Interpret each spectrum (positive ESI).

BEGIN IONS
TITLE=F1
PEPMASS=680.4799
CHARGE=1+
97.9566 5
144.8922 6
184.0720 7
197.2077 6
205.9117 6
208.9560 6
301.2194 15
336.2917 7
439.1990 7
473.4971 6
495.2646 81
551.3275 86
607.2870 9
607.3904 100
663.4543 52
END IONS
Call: Likely Tris(2,4-di-tert-butylphenyl)phosphate, CC(C)(C)c1ccc(OP(=O)(Oc2ccc(C(C)(C)C)cc2C(C)(C)C)Oc2ccc(C(C)(C)C)cc2C(C)(C)C)c(C(C)(C)C)c1 or a close isomer (C42H63O4P, [M+NH4]+). Likely class: Organic phosphoric acids and derivatives. tR 1307 s. Collision energy 25.
Assigned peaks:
m/z 663.4543 C42H64O4P+
m/z 607.3904 C38H56O4P+
m/z 551.3275 C34H48O4P+
Structure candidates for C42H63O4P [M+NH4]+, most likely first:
Tris(2,4-di-tert-butylphenyl)phosphate, CC(C)(C)c1ccc(OP(=O)(Oc2ccc(C(C)(C)C)cc2C(C)(C)C)Oc2ccc(C(C)(C)C)cc2C(C)(C)C)c(C(C)(C)C)c1 (36%)
tris(3,5-ditert-butylphenyl) phosphate, CC(C)(C)c1cc(OP(=O)(Oc2cc(C(C)(C)C)cc(C(C)(C)C)c2)Oc2cc(C(C)(C)C)cc(C(C)(C)C)c2)cc(C(C)(C)C)c1 (4%)
none of these (60%)

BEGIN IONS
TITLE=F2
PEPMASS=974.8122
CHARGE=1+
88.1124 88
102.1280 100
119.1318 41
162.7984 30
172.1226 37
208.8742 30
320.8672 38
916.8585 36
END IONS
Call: Ion formula probably C63H108NO6+. A better scan would help confirm this. tR 1295 s. Collision energy 25.

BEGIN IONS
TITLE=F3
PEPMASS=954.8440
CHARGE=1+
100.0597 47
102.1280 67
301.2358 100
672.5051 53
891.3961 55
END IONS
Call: Ion formula probably C61H112NO6+. A better scan would help confirm this. tR 1320 s. Collision energy 25.

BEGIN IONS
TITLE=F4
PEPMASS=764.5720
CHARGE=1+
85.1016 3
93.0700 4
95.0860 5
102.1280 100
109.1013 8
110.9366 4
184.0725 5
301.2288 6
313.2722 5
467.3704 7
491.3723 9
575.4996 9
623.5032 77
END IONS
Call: Low-mass fragments fit 109.1013 C8H13+, 102.1280 C6H16N+. No formula scored well. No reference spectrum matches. The spectrum may be mixed. tR 1313 s. Collision energy 25.

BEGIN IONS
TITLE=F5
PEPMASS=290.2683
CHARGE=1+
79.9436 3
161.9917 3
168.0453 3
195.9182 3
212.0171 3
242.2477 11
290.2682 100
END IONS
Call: Ion formula probably C16H36NO3+. tR 1309 s. Collision energy 25.

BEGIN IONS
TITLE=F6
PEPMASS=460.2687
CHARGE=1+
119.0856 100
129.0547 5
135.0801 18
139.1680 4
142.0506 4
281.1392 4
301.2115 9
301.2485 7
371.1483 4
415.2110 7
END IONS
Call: Ion formula probably C26H38NO6+. A better scan would help confirm this. tR 1320 s. Collision energy 25.
Assigned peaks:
m/z 415.2110 C24H31O6+
m/z 281.1392 C15H21O5+
m/z 135.0801 C9H11O+
m/z 129.0547 C6H9O3+
m/z 119.0856 C9H11+

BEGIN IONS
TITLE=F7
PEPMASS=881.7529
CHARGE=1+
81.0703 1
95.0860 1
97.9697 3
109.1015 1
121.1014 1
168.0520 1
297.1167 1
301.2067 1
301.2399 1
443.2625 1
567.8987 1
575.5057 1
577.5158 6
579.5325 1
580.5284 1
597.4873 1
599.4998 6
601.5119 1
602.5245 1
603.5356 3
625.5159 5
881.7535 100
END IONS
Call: Low-mass fragments fit 121.1014 C9H13+, 109.1015 C8H13+, 95.0860 C7H11+, 81.0703 C6H9+. No formula scored well. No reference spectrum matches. tR 1306 s. Collision energy 25.

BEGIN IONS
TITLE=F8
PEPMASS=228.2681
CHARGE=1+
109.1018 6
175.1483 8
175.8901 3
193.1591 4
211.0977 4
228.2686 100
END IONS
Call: Ion formula probably C15H34N+. The spectrum may be mixed. tR 1291 s. Collision energy 25.

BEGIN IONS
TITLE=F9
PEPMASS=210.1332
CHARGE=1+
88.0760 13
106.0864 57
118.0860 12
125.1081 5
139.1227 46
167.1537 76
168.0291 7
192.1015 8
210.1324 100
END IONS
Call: Low-mass fragments fit 139.1227 C8H15N2+, 118.0860 C5H12NO2+, 106.0864 C4H12NO2+, 88.0760 C4H10NO+. No formula scored well. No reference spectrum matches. The spectrum may be mixed. tR 1309 s. Collision energy 25.

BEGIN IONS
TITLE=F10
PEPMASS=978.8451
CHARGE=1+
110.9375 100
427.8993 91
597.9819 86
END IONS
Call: Ion formula probably C63H112NO6+. Some main peaks are unassigned, so the spectrum may be mixed. tR 1291 s. Collision energy 25.

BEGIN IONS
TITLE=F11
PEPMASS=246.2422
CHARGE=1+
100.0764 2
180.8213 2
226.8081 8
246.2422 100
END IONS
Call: Ion formula probably C14H32NO2+. A better scan would help confirm this. tR 1312 s. Collision energy 25.

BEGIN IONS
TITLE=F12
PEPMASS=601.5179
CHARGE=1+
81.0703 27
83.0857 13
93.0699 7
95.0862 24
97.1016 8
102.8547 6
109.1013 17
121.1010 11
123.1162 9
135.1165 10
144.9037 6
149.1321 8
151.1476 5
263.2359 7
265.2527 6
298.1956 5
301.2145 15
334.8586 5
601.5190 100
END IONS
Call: Ion C39H69O4+, likely [M+H-H2O]+ of C39H70O5; structure open. Likely class: Glycerolipids. tR 1307 s. Collision energy 25.
Assigned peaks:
m/z 601.5190 C39H69O4+ precursor
m/z 265.2527 C18H33O+
m/z 151.1476 C11H19+
m/z 149.1321 C11H17+
m/z 135.1165 C10H15+
m/z 123.1162 C9H15+
m/z 121.1010 C9H13+
m/z 109.1013 C8H13+
m/z 97.1016 C7H13+
m/z 95.0862 C7H11+
m/z 93.0699 C7H9+
m/z 83.0857 C6H11+
m/z 81.0703 C6H9+

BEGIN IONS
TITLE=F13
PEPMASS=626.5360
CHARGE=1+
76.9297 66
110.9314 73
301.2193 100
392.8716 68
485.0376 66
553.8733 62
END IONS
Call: Reads as inorganic or metal-containing ion. tR 1297 s. Collision energy 25.

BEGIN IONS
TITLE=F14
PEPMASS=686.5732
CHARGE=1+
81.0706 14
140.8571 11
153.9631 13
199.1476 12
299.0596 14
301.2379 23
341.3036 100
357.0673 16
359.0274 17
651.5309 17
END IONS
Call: Ion formula probably C43H76NO5+. A better scan would help confirm this. tR 1312 s. Collision energy 25.

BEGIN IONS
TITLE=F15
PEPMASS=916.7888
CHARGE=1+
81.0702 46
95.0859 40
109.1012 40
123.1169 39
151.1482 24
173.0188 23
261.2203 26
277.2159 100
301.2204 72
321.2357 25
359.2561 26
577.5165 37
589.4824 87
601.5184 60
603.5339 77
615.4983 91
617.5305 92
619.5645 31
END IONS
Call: Low-mass fragments fit 151.1482 C11H19+, 123.1169 C9H15+, 109.1012 C8H13+, 95.0859 C7H11+, 81.0702 C6H9+. No formula scored well. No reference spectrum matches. tR 1293 s. Collision energy 25.

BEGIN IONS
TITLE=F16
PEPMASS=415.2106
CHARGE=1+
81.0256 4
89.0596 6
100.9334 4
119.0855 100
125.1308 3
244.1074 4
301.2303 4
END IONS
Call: Ion formula probably C24H31O6+. tR 1297 s. Collision energy 25.
Assigned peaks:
m/z 119.0855 C9H11+
Structure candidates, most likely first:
Schizandrin, COc1cc2c(c(OC)c1OC)-c1c(cc(OC)c(OC)c1OC)CC(C)(O)C(C)C2 as [M+H-H2O]+ (30%)
Dimethyldibenzylidene sorbitol, Cc1ccc(C2OC3COC(c4ccc(C)c(C)c4)OC3C(C(O)CO)O2)cc1C as [M+H]+ (7%)
CCc1ccc(C2OC3COC(c4ccc(CC)cc4)OC3C(C(O)CO)O2)cc1 as [M+H]+ (3%)
none of these (60%)

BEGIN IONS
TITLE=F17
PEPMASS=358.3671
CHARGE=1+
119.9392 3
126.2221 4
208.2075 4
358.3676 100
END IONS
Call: Ion formula probably C22H48NO2+. A better scan would help confirm this. tR 1329 s. Collision energy 25.

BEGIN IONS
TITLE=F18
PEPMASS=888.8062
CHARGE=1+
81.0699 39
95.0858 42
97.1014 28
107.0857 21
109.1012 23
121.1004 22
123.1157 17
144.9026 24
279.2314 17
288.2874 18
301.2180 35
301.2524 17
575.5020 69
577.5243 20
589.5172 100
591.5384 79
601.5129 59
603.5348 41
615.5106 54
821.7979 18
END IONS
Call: Low-mass fragments fit 109.1012 C8H13+, 107.0857 C8H11+, 97.1014 C7H13+, 95.0858 C7H11+, 81.0699 C6H9+. No formula scored well. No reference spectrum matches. tR 1306 s. Collision energy 25.

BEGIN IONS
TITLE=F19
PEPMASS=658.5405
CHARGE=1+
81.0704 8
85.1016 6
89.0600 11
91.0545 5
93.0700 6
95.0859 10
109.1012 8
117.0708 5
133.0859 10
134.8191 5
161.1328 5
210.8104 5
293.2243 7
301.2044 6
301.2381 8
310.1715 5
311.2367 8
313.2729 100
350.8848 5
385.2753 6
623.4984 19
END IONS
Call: The ion is C41H72NO5+. tR 1315 s. Collision energy 25.

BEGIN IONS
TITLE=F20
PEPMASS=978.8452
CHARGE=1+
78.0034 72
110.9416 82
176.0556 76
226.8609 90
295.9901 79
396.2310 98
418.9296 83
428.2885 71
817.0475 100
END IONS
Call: Ion formula probably C63H112NO6+. Some main peaks are unassigned, so the spectrum may be mixed. tR 1329 s. Collision energy 25.

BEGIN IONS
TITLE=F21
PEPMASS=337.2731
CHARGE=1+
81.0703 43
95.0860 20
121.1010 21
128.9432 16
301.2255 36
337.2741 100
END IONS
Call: Ion formula probably C21H37O3+. May be an in-source fragment. tR 1297 s. Collision energy 25.
Assigned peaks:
m/z 337.2741 C21H37O3+ precursor
m/z 121.1010 C9H13+
m/z 95.0860 C7H11+
m/z 81.0703 C6H9+

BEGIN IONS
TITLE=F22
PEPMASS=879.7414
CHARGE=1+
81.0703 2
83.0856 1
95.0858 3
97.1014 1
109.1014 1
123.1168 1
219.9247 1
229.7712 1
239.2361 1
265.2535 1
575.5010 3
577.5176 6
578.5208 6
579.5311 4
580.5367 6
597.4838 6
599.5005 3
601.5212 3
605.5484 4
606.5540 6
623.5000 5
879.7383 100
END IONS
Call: Ion C55H100NaO6+, likely [M+Na]+ of C55H100O6; structure open. Likely class: Glycerolipids. A better scan would help confirm this. tR 1324 s. Collision energy 25.
Assigned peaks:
m/z 879.7383 C55H100NaO6+ precursor
m/z 623.5000 C39H68NaO4+
m/z 605.5484 C37H74NaO4+
m/z 601.5212 C39H69O4+
m/z 599.5005 C37H68NaO4+
m/z 579.5311 C35H72NaO4+
m/z 577.5176 C35H70NaO4+
m/z 575.5010 C35H68NaO4+
m/z 265.2535 C18H33O+
m/z 123.1168 C9H15+
m/z 109.1014 C8H13+
m/z 97.1014 C7H13+
m/z 95.0858 C7H11+
m/z 83.0856 C6H11+
m/z 81.0703 C6H9+

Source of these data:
MS platform: Thermo Q Exactive Plus Orbitrap
This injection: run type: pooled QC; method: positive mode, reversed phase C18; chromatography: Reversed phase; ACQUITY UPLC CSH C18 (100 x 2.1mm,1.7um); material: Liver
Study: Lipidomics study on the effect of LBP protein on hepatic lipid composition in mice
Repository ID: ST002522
